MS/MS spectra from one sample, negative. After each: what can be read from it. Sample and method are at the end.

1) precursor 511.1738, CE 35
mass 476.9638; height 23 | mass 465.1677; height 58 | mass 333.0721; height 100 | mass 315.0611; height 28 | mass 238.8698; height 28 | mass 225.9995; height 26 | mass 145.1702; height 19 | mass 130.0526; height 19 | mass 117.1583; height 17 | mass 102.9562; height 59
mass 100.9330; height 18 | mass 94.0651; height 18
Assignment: Losses from the precursor: CH2O2 to 465.1677. Candidate ion formulas, none certain: C27H31N2O4S2- (72% of fragment height). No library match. The spectrum may be mixed. Eluted at 3.6 min.

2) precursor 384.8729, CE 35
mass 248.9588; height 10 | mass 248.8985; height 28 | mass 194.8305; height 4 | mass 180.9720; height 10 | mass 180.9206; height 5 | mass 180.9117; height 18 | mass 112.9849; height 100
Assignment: Likely inorganic or metal-containing ion. The spectrum may be mixed. Eluted at 3.6 min.

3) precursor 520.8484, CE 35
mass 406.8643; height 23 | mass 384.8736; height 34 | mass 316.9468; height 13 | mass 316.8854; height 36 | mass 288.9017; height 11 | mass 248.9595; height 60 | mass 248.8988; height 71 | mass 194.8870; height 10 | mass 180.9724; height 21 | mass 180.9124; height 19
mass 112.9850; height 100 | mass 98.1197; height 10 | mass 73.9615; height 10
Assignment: Likely inorganic or metal-containing ion. The spectrum may be mixed. Eluted at 3.6 min.

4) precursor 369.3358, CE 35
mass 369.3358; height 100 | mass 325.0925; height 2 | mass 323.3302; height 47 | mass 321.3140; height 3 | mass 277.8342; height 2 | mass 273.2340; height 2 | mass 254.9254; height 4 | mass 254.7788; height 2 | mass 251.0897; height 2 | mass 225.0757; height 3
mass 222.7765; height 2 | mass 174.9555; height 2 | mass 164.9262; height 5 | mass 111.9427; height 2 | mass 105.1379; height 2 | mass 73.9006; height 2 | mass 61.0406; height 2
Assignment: Ion formula C23H45O3-; adduct and structure open. Likely class: Fatty Acyls. A better scan would help confirm this. Eluted at 3.6 min.
Assigned peaks: 321.3140: C22H41O- (CH4O2 lost); 323.3302: C22H43O- (CH2O2 lost); 369.3358: precursor

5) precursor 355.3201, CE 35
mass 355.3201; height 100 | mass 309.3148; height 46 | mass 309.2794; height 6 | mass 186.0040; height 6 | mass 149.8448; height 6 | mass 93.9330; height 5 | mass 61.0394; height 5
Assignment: Ion formula probably C22H43O3-. Eluted at 3.6 min.
Assigned peaks: 309.2794: C20H37O2- (C2H6O lost); 309.3148: C21H41O- (CH2O2 lost); 355.3201: precursor

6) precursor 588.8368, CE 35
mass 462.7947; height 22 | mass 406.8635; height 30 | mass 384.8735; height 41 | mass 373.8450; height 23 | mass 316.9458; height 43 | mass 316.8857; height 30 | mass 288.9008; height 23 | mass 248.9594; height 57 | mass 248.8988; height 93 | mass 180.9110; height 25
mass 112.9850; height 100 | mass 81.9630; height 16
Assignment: Likely inorganic or metal-containing ion. The spectrum may be mixed. Eluted at 3.6 min.

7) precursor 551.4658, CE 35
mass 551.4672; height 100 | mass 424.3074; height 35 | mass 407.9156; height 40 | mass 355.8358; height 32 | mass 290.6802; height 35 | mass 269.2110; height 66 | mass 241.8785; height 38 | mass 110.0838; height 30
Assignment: Ion formula probably C34H63O5-. A better scan would help confirm this. Much of the strong signal is not assigned to this ion. Eluted at 3.6 min.

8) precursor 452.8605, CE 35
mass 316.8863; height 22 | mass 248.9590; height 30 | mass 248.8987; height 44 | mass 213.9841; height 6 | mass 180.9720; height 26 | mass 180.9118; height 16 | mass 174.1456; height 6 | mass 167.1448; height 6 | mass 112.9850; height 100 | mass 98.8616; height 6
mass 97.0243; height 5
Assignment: Likely inorganic or metal-containing ion. The spectrum may be mixed. Eluted at 3.6 min.

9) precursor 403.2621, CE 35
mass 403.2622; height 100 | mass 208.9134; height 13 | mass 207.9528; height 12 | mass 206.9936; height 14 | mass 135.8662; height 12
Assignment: Ion formula C28H35O2-; adduct and structure open. A better scan would help confirm this. The spectrum may be mixed. Eluted at 3.6 min.

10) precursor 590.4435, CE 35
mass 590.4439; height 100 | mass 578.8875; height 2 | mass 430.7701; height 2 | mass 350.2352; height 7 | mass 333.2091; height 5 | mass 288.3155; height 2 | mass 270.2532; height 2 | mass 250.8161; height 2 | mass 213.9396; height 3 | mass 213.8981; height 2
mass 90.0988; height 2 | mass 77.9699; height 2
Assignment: Ion formula C32H64NO6S-; adduct and structure open. A better scan would help confirm this. Eluted at 3.6 min.

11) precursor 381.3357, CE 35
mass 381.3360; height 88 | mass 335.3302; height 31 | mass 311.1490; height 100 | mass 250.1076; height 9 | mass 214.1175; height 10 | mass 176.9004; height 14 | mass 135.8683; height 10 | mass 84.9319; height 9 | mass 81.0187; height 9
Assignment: Ion formula C24H45O3-; adduct and structure open. Another ion of the same compound would help confirm this. The spectrum may be mixed. Eluted at 3.6 min.

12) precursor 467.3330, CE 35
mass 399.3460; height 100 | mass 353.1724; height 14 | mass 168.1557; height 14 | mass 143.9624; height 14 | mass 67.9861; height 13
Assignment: Ion formula probably C25H48NaO6-. Another ion of the same compound would help confirm this. Eluted at 3.6 min.
Assigned peaks: 399.3460: C24H47O4- (CHNaO2 lost)

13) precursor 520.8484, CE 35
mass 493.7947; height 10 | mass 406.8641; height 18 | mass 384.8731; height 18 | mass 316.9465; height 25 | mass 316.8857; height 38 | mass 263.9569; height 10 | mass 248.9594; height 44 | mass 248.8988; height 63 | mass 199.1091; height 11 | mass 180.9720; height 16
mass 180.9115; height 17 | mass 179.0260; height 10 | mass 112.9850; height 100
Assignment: Likely inorganic or metal-containing ion. The spectrum may be mixed. Eluted at 3.6 min.

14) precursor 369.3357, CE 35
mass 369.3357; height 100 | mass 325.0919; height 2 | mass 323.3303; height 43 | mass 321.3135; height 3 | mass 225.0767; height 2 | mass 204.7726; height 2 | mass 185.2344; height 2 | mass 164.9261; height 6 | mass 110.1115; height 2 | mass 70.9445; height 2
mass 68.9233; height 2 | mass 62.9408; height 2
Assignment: Ion formula C23H45O3-; adduct and structure open. Likely class: Fatty Acyls. A better scan would help confirm this. Eluted at 3.6 min.
Assigned peaks: 321.3135: C22H41O- (CH4O2 lost); 323.3303: C22H43O- (CH2O2 lost); 369.3357: precursor

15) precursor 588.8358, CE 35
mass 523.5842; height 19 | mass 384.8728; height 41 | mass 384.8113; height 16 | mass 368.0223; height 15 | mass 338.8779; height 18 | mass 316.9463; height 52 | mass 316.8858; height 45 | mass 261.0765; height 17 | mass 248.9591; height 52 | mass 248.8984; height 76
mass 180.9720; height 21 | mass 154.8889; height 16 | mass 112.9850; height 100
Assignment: Likely inorganic or metal-containing ion. The spectrum may be mixed. Eluted at 3.6 min.

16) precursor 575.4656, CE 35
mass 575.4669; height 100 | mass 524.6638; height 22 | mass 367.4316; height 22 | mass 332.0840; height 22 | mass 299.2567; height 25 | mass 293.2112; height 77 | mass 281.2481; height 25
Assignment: Ion formula probably C36H63O5-. Eluted at 3.6 min.
Assigned peaks: 281.2481: C18H33O2-; 293.2112: C18H29O3-; 299.2567: C18H35O3-; 367.4316: C26H55-; 575.4669: precursor

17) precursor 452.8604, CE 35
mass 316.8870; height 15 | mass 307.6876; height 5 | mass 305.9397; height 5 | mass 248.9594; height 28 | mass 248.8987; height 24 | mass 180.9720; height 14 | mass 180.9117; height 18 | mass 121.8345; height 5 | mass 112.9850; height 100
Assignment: Likely inorganic or metal-containing ion. The spectrum may be mixed. Eluted at 3.6 min.

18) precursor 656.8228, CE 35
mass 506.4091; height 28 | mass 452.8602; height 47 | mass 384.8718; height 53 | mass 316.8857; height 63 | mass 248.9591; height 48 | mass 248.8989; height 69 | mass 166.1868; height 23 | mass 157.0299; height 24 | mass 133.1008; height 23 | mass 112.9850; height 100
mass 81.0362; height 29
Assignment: Likely inorganic or metal-containing ion. The spectrum may be mixed. Eluted at 3.6 min.

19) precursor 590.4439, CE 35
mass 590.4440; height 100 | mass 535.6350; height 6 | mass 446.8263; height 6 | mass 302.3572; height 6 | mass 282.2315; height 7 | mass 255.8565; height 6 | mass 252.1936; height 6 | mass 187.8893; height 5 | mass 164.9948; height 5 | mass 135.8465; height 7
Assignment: Ion formula C32H64NO6S-; adduct and structure open. A better scan would help confirm this. Eluted at 3.6 min.

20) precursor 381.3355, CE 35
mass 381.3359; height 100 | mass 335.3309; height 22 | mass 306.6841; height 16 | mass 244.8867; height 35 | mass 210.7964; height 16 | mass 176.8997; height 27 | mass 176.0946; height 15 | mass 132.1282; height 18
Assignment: Ion formula C24H45O3-; adduct and structure open. Another ion of the same compound would help confirm this. Eluted at 3.7 min.

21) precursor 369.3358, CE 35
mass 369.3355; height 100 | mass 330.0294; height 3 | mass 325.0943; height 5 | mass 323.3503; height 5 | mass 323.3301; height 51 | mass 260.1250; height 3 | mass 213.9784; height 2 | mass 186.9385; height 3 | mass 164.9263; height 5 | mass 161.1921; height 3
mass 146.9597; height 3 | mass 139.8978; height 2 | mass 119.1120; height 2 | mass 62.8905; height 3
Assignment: Ion formula C23H45O3-; adduct and structure open. Likely class: Fatty Acyls. A better scan would help confirm this. Eluted at 3.7 min.
Assigned peaks: 323.3301: C22H43O- (CH2O2 lost); 369.3355: precursor

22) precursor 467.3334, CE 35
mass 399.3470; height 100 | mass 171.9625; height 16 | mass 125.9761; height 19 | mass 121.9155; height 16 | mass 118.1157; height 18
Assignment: Tentatively 2,3-dihydroxytetracosanoic acid, CCCCCCCCCCCCCCCCCCCCCC(O)C(O)C(=O)O or a related isomer (C24H48O4, [M-H+HCOONa]-). Another ion of the same compound would help confirm this. Eluted at 3.7 min.
Assigned peaks: 399.3470: C24H47O4- (CHNaO2 lost)

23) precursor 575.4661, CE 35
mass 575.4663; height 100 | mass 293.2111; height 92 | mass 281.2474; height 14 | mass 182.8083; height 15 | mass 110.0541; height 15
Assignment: Likely formula C34H66O5 ([M+Na-2H]-, ion C34H64NaO5-). Another ion of the same compound would help confirm this. Eluted at 3.7 min.

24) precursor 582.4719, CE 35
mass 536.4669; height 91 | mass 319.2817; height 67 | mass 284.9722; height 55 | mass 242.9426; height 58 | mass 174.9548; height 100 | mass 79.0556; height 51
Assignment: Ion formula probably C34H64NO6-. Much of the strong signal is not assigned to this ion. The spectrum may be mixed. Eluted at 3.7 min.

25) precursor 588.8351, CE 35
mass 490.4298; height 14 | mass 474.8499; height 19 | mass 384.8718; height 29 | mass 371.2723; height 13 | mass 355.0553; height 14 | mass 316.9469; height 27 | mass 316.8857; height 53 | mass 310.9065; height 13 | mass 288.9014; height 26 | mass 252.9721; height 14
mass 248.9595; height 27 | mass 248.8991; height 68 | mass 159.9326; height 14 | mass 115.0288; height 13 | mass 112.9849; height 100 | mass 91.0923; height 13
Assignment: Likely inorganic or metal-containing ion. The spectrum may be mixed. Eluted at 3.7 min.

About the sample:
Organism: Homo sapiens
Acquired on: Obitrap ID-X Tribrid
This injection: time: 790 days post-mortem; material: tibial bone; method: HILIC, negative ESI, metabolomics; decomposition stage: Skeletonised; clinical group: deceased body donor
Title: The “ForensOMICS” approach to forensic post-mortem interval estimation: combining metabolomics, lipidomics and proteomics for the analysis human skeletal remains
